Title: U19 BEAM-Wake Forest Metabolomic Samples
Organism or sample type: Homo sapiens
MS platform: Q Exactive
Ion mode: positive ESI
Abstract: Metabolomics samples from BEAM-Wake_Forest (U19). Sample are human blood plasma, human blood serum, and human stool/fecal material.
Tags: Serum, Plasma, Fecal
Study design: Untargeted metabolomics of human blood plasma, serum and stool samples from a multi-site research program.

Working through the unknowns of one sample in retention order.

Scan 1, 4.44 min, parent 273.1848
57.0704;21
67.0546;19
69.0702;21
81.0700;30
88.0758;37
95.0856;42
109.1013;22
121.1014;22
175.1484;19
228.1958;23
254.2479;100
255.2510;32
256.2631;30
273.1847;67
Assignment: Fragments with one fitting formula: 121.1014 C9H13+, 109.1013 C8H13+, 95.0856 C7H11+, 81.0700 C6H9+, 69.0702 C5H9+, 67.0546 C5H7+, 57.0704 C4H9+. Formula: undetermined. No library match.

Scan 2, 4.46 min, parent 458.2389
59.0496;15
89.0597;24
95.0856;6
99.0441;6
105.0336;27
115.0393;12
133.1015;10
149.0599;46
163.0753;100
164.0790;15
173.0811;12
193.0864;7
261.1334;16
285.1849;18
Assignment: Ion C22H36NO9+, likely [M+NH4]+ of C22H32O9; structure open. Estimated probability 0.74.
Fragment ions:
- m/z 285.1849 C19H25O2+ (C3H11NO7 lost)
- m/z 261.1334 C12H21O6+ (C10H15NO3 lost)
- m/z 193.0864 C11H13O3+
- m/z 173.0811 C8H13O4+
- m/z 163.0753 C10H11O2+
- m/z 149.0599 C9H9O2+
- m/z 133.1015 C10H13+
- m/z 115.0393 C5H7O3+
- m/z 105.0336 C7H5O+
- m/z 99.0441 C5H7O2+
- m/z 95.0856 C7H11+
- m/z 89.0597 C4H9O2+
- m/z 59.0496 C3H7O+

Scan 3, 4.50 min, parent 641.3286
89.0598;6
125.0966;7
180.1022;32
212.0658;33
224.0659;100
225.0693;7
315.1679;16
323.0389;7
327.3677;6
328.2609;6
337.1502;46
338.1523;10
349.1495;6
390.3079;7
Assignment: Fragments with one fitting formula: 125.0966 C8H13O+, 89.0598 C4H9O2+. Formula: undetermined. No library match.

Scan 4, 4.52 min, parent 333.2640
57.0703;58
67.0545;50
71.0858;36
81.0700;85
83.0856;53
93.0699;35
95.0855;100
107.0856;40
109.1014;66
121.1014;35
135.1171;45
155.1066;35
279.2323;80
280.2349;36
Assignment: [M+H]+ of C18H36O5; a weak lead is 9,10,11-trihydroxyoctadecanoic acid, CCCCCCCC(O)C(O)C(O)CCCCCCCC(=O)O or something close to it. Class: Fatty Acyls. Estimated probability 0.66.
Structure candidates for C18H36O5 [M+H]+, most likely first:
- 9,10,11-trihydroxyoctadecanoic acid, CCCCCCCC(O)C(O)C(O)CCCCCCCC(=O)O: 12%
- Isophloionolic acid, O=C(O)CCCCCCCC(O)C(O)CCCCCCCCO: 5%
- 9,10,12-trihydroxyoctadecanoic acid, CCCCCCC(O)CC(O)C(O)CCCCCCCC(=O)O: 3%
- something else: 80%
Fragment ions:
- m/z 279.2323 C18H31O2+ (3 H2O lost)
- m/z 155.1066 C9H15O2+ (C9H22O3 lost)
- m/z 135.1171 C10H15+ (C8H22O5 lost)
- m/z 121.1014 C9H13+
- m/z 109.1014 C8H13+
- m/z 107.0856 C8H11+
- m/z 95.0855 C7H11+
- m/z 93.0699 C7H9+
- m/z 83.0856 C6H11+
- m/z 81.0700 C6H9+
- m/z 71.0858 C5H11+
- m/z 67.0545 C5H7+
- m/z 57.0703 C4H9+

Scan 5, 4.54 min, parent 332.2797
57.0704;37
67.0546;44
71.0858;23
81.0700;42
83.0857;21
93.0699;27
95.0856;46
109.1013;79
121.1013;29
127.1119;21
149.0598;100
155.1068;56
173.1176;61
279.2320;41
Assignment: Ion formula C18H38NO4+; adduct and structure open. Estimated probability 0.99.
Fragment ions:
- m/z 279.2320 C18H31O2+ (2 H2O + NH3 lost)
- m/z 173.1176 C9H17O3+ (C9H21NO lost)
- m/z 155.1068 C9H15O2+ (C9H23NO2 lost)
- m/z 127.1119 C8H15O+
- m/z 121.1013 C9H13+
- m/z 109.1013 C8H13+
- m/z 95.0856 C7H11+
- m/z 93.0699 C7H9+
- m/z 83.0857 C6H11+
- m/z 81.0700 C6H9+
- m/z 71.0858 C5H11+
- m/z 67.0546 C5H7+
- m/z 57.0704 C4H9+

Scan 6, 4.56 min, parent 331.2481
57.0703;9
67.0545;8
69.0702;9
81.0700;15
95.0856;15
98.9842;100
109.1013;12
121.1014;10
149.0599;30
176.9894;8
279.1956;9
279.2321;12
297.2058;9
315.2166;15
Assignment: Ion C18H35O5+, likely [M+H]+ of C18H34O5; structure open.

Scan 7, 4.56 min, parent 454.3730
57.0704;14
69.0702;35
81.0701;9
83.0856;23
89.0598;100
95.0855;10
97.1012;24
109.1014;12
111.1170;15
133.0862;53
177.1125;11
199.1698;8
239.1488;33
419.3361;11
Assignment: Ion C23H52NO7+, likely [M+NH4]+ of C23H48O7; structure open. Estimated probability 0.82.
Fragment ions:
- m/z 419.3361 C23H47O6+ (H2O + NH3 lost)
- m/z 239.1488 C10H23O6+
- m/z 199.1698 C12H23O2+
- m/z 177.1125 C8H17O4+
- m/z 133.0862 C6H13O3+
- m/z 111.1170 C8H15+
- m/z 109.1014 C8H13+
- m/z 97.1012 C7H13+
- m/z 95.0855 C7H11+
- m/z 89.0598 C4H9O2+
- m/z 83.0856 C6H11+
- m/z 81.0701 C6H9+
- m/z 69.0702 C5H9+
- m/z 57.0704 C4H9+

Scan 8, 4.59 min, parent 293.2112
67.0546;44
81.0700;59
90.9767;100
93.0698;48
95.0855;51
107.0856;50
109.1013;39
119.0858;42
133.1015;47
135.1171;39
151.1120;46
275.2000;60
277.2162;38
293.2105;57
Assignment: Ion formula C18H29O3+; adduct and structure open. Class: Fatty Acyls. Estimated probability 1.00.
Fragment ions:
- m/z 293.2105 C18H29O3+ (precursor)
- m/z 275.2000 C18H27O2+ (H2O lost)
- m/z 151.1120 C10H15O+ (C8H14O2 lost)
- m/z 135.1171 C10H15+ (C8H14O3 lost)
- m/z 133.1015 C10H13+ (C8H16O3 lost)
- m/z 119.0858 C9H11+ (C9H18O3 lost)
- m/z 109.1013 C8H13+ (C10H16O3 lost)
- m/z 107.0856 C8H11+ (C10H18O3 lost)
- m/z 95.0855 C7H11+ (C11H18O3 lost)
- m/z 93.0698 C7H9+
- m/z 81.0700 C6H9+
- m/z 67.0546 C5H7+

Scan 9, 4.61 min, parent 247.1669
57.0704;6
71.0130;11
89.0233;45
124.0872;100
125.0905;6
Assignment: Best ion formula, uncertain: C12H19N6+. This spectrum alone may not be enough to confirm it. Estimated probability 0.65.
Fragment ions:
- m/z 124.0872 C6H10N3+ (C6H9N3 lost)
- m/z 57.0704 C4H9+ (C8H10N6 lost)

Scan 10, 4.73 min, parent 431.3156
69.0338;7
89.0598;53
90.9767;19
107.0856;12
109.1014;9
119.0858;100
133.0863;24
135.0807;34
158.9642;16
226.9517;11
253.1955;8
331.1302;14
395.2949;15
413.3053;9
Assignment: Ion C27H43O4+, likely [M+H]+ of C27H42O4; structure open. Estimated probability 0.84.
Fragment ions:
- m/z 413.3053 C27H41O3+ (H2O lost)
- m/z 395.2949 C27H39O2+ (2 H2O lost)
- m/z 253.1955 C19H25+ (C8H18O4 lost)
- m/z 135.0807 C9H11O+
- m/z 119.0858 C9H11+
- m/z 109.1014 C8H13+
- m/z 107.0856 C8H11+
- m/z 69.0338 C4H5O+

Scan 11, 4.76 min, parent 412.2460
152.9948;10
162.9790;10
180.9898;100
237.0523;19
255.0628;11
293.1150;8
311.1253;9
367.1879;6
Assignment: Ion C18H39NO7P+, likely [M+NH4]+ of C18H35O7P; structure open. Estimated probability 0.80.
Fragment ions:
- m/z 367.1879 C16H32O7P+ (C2H7N lost)
- m/z 311.1253 C12H24O7P+ (C6H15N lost)
- m/z 255.0628 C8H16O7P+ (C10H23N lost)
- m/z 180.9898 C4H6O6P+
- m/z 162.9790 C4H4O5P+
- m/z 152.9948 C3H6O5P+

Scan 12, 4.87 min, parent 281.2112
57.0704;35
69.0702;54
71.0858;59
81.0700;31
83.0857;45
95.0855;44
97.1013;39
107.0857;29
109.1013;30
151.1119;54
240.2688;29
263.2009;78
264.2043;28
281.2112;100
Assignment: Ion C17H29O3+, likely [M+H]+ of C17H28O3; structure open. Estimated probability 0.87.
Structure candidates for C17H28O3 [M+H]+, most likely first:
- 5-Pentyl-2-furanoctanoic acid, CCCCCc1ccc(CCCCCCCC(=O)O)o1: 34%
- something else: 66%
Fragment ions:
- m/z 281.2112 C17H29O3+ (precursor)
- m/z 263.2009 C17H27O2+ (H2O lost)
- m/z 151.1119 C10H15O+ (C7H14O2 lost)
- m/z 109.1013 C8H13+ (C9H16O3 lost)
- m/z 107.0857 C8H11+ (C9H18O3 lost)
- m/z 97.1013 C7H13+ (C10H16O3 lost)
- m/z 95.0855 C7H11+ (C10H18O3 lost)
- m/z 83.0857 C6H11+ (C11H18O3 lost)
- m/z 81.0700 C6H9+
- m/z 71.0858 C5H11+
- m/z 69.0702 C5H9+
- m/z 57.0704 C4H9+

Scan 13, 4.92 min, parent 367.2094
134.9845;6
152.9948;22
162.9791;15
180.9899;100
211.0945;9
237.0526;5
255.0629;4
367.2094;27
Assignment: Best ion formula, uncertain: C18H32NaO6+.

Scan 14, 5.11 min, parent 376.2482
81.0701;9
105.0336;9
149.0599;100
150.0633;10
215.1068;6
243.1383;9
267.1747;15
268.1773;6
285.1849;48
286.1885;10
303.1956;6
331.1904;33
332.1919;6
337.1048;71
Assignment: Best ion formula, uncertain: C22H34NO4+. A better scan would help confirm this. Estimated probability 0.83.
Fragment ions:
- m/z 331.1904 C20H27O4+ (C2H7N lost)
- m/z 303.1956 C19H27O3+ (C3H7NO lost)
- m/z 285.1849 C19H25O2+ (C3H9NO2 lost)
- m/z 267.1747 C19H23O+ (C3H11NO3 lost)
- m/z 243.1383 C16H19O2+ (C6H15NO2 lost)
- m/z 215.1068 C14H15O2+ (C8H19NO2 lost)
- m/z 149.0599 C9H9O2+
- m/z 105.0336 C7H5O+
- m/z 81.0701 C6H9+

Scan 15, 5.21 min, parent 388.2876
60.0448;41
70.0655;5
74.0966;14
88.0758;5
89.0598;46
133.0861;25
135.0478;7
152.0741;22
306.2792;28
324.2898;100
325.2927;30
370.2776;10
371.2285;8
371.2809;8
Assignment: Fragments with one fitting formula: 133.0861 C6H13O3+, 89.0598 C4H9O2+, 74.0966 C4H12N+, 70.0655 C4H8N+, 60.0448 C2H6NO+. Formula: undetermined. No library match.

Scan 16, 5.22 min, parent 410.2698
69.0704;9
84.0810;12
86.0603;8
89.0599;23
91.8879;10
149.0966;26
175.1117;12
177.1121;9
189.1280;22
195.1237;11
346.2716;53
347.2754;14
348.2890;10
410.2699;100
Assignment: Fragments with one fitting formula: 149.0966 C10H13O+, 89.0599 C4H9O2+, 86.0603 C4H8NO+, 84.0810 C5H10N+, 69.0704 C5H9+. Formula: undetermined. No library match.

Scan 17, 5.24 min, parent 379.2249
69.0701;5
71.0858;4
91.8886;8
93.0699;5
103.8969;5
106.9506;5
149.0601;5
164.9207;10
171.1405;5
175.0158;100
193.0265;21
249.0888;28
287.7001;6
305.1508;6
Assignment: Best ion formula, uncertain: C23H32NaO3+. Another ion of the same compound would help confirm this. Estimated probability 0.64.
Fragment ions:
- m/z 305.1508 C19H22NaO2+ (C4H10O lost)
- m/z 249.0888 C15H14NaO2+ (C8H18O lost)
- m/z 193.0265 C11H6NaO2+ (C12H26O lost)
- m/z 149.0601 C9H9O2+
- m/z 93.0699 C7H9+
- m/z 71.0858 C5H11+
- m/z 69.0701 C5H9+

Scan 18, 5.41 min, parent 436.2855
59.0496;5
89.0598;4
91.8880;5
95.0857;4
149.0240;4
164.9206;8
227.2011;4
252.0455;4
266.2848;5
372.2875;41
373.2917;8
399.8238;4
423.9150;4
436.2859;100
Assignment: Ion C23H43NNaO3S+, likely [M+Na]+ of C23H43NO3S; structure open. Another ion of the same compound would help confirm this. Estimated probability 0.83.
Fragment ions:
- m/z 436.2859 C23H43NNaO3S+ (precursor)
- m/z 372.2875 C22H39NNaO2+ (CH4OS lost)
- m/z 266.2848 C18H36N+ (C5H7NaO3S lost)
- m/z 227.2011 C14H27O2+
- m/z 95.0857 C7H11+
- m/z 59.0496 C3H7O+

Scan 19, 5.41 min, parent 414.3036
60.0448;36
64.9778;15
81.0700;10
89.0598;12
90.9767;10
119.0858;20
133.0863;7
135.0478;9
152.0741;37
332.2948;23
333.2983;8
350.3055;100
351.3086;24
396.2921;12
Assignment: Ion C23H44NO3S+, likely [M+H]+ of C23H43NO3S; structure open. Estimated probability 0.89.
Structure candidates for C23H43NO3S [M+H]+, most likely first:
- CCCCCC=CCC=CCCCCCCCC(=O)NC(CO)CCS(C)=O (in silico): 9%
- something else: 91%
Fragment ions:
- m/z 350.3055 C22H40NO2+ (CH4OS lost)
- m/z 332.2948 C22H38NO+ (CH6O2S lost)
- m/z 152.0741 C5H14NO2S+
- m/z 135.0478 C5H11O2S+
- m/z 119.0858 C9H11+
- m/z 81.0700 C6H9+
- m/z 60.0448 C2H6NO+

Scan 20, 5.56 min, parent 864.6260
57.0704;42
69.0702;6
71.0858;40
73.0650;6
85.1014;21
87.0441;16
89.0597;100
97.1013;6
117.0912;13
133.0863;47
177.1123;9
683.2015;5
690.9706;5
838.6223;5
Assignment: Ion C42H90NO16+, likely [M+NH4]+ of C42H86O16; structure open. Class: Organooxygen compounds. Estimated probability 0.88.
Structure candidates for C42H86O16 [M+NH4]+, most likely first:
- CCCCCCCCCCCCOCCOCCOCCOCCOCCOCCOCCOCCOCCOCCOCCOCCOCCOCCOCCO: 30%
- something else: 70%
Fragment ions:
- m/z 177.1123 C8H17O4+
- m/z 133.0863 C6H13O3+
- m/z 117.0912 C6H13O2+
- m/z 97.1013 C7H13+
- m/z 89.0597 C4H9O2+
- m/z 87.0441 C4H7O2+
- m/z 85.1014 C6H13+
- m/z 73.0650 C4H9O+
- m/z 71.0858 C5H11+
- m/z 69.0702 C5H9+
- m/z 57.0704 C4H9+

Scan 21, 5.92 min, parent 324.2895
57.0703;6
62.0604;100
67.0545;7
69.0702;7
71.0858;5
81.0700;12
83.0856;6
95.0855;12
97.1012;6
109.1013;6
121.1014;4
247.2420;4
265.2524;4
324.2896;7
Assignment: Tentatively the lipid NAE 18:2 (C20H37NO2, [M+H]+). Estimated probability 0.68.
Fragment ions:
- m/z 324.2896 C20H38NO2+ (precursor)
- m/z 265.2524 C18H33O+ (C2H5NO lost)
- m/z 247.2420 C18H31+ (C2H7NO2 lost)
- m/z 121.1014 C9H13+
- m/z 109.1013 C8H13+
- m/z 97.1012 C7H13+
- m/z 95.0855 C7H11+
- m/z 83.0856 C6H11+
- m/z 81.0700 C6H9+
- m/z 71.0858 C5H11+
- m/z 69.0702 C5H9+
- m/z 67.0545 C5H7+
- m/z 62.0604 C2H8NO+
- m/z 57.0703 C4H9+

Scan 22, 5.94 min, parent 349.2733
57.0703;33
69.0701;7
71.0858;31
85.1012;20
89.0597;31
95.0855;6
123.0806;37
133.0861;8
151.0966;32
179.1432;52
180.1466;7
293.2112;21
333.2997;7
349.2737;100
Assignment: Ion C22H37O3+, likely [M+H]+ of C22H36O3; structure open. Estimated probability 0.82.
Structure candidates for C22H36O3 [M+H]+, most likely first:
- 12,15-Epoxy-13,14-dimethyleicosa-10,12,14-trienoic acid, CCCCCc1oc(C=CCCCCCCCCC(=O)O)c(C)c1C: 15%
- something else: 85%
Fragment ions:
- m/z 349.2737 C22H37O3+ (precursor)
- m/z 293.2112 C18H29O3+ (C4H8 lost)
- m/z 179.1432 C12H19O+ (C10H18O2 lost)
- m/z 123.0806 C8H11O+
- m/z 95.0855 C7H11+
- m/z 85.1012 C6H13+
- m/z 71.0858 C5H11+
- m/z 69.0701 C5H9+
- m/z 57.0703 C4H9+

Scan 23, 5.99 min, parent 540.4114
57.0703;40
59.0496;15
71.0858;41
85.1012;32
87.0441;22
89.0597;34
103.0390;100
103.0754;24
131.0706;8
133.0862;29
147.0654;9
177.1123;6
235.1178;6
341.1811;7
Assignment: [M+NH4]+ of C27H54O9; a weak lead is CCCCCCCCCCCCCOCCOCCOCCOCCOCCOCCOCC(=O)O or something close to it. Class: Carboxylic acids and derivatives. Estimated probability 0.67.
Structure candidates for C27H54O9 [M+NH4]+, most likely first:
- CCCCCCCCCCCCCOCCOCCOCCOCCOCCOCCOCC(=O)O: 67%
- something else: 33%
Fragment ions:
- m/z 341.1811 C14H29O9+ (C13H29N lost)
- m/z 235.1178 C10H19O6+
- m/z 177.1123 C8H17O4+
- m/z 147.0654 C6H11O4+
- m/z 133.0862 C6H13O3+
- m/z 131.0706 C6H11O3+
- m/z 103.0754 C5H11O2+
- m/z 103.0390 C4H7O3+
- m/z 89.0597 C4H9O2+
- m/z 87.0441 C4H7O2+
- m/z 85.1012 C6H13+
- m/z 71.0858 C5H11+
- m/z 59.0496 C3H7O+
- m/z 57.0703 C4H9+

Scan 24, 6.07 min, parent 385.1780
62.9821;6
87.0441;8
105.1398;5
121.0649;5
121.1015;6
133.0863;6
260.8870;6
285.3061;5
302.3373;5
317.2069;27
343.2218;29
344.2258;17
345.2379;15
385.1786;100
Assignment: Fragments with one fitting formula: 133.0863 C6H13O3+, 121.1015 C9H13+, 121.0649 C8H9O+, 87.0441 C4H7O2+. Formula: undetermined. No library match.

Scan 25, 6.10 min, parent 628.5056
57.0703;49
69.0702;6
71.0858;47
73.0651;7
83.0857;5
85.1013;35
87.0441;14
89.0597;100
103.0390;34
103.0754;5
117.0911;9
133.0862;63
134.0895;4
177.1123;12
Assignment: Fragments with one fitting formula: 133.0862 C6H13O3+, 117.0911 C6H13O2+, 103.0390 C4H7O3+, 89.0597 C4H9O2+, 87.0441 C4H7O2+, 85.1013 C6H13+, 83.0857 C6H11+, 73.0651 C4H9O+, 71.0858 C5H11+, 69.0702 C5H9+, 57.0703 C4H9+. Formula: undetermined. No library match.

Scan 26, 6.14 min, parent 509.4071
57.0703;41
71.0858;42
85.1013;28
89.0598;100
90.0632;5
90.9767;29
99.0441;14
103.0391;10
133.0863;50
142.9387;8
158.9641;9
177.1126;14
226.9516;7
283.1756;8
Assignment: Fragments with one fitting formula: 133.0863 C6H13O3+, 103.0391 C4H7O3+, 99.0441 C5H7O2+, 89.0598 C4H9O2+, 85.1013 C6H13+, 71.0858 C5H11+, 57.0703 C4H9+. Formula: undetermined. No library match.

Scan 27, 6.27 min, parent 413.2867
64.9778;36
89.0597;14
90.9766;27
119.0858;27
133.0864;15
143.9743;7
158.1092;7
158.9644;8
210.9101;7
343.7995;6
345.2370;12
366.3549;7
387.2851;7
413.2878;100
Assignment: Best ion formula, uncertain: C21H42NaO6+. Another ion of the same compound would help confirm this.

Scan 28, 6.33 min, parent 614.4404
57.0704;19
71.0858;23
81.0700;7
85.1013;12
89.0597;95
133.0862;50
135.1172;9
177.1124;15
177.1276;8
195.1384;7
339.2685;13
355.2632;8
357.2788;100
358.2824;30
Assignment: Fragments with one fitting formula: 135.1172 C10H15+, 133.0862 C6H13O3+, 89.0597 C4H9O2+, 85.1013 C6H13+, 81.0700 C6H9+, 71.0858 C5H11+, 57.0704 C4H9+. Formula: undetermined. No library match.

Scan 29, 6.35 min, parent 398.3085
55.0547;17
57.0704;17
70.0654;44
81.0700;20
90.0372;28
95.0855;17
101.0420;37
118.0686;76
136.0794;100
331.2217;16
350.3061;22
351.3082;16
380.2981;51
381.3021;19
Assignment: Precursor loses H2O to 380.2981, CH4S to 350.3061. Formula candidates: C23H44NO2S+ (88% of fragment height). If right, neutral C23H43NO2S, [M+H]+. Assuming C23H44NO2S+: assigned ions: 380.2981 C23H42NOS+, 350.3061 C22H40NO2+, 136.0794 C5H14NOS+, 118.0686 C5H12NS+, 101.0420 C5H9S+, 95.0855 C7H11+, 90.0372 C3H8NS+, 81.0700 C6H9+, 70.0654 C4H8N+, 57.0704 C4H9+, 55.0547 C4H7+. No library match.
